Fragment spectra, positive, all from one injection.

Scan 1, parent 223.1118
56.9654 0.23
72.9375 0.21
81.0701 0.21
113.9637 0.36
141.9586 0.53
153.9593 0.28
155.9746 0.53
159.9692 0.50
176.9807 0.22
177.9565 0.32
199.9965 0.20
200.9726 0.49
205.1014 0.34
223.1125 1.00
Tentative composition C16H15O+. This spectrum alone may not be enough to confirm it. Some main peaks are unassigned, so the spectrum may be mixed. Observed at 4.4 min.

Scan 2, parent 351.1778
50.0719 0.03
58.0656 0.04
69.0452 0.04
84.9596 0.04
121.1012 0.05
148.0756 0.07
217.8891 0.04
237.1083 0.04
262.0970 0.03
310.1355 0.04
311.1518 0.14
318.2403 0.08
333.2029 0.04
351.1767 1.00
Low-mass fragments fit 121.1012 C9H13+, 69.0452 C3H5N2+, 58.0656 C3H8N+. No formula scored well. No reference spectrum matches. Observed at 4.5 min.

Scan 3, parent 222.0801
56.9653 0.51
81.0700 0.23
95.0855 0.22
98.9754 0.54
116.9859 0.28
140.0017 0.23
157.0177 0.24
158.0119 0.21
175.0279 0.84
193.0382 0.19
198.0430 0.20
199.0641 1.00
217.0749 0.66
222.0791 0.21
Low-mass fragments fit 95.0855 C7H11+, 81.0700 C6H9+. No formula scored well. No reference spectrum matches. Observed at 4.5 min.

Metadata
Source: Mus musculus
Acquired on: Q Exactive
Material: serum
Strain: C57BL/6N
Method: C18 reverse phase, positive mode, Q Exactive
Health: healthy
Extract: methanol-water (4:1)
Treatment: control (no sleep deprivation)
Study: ONR Primary - plasma
Repository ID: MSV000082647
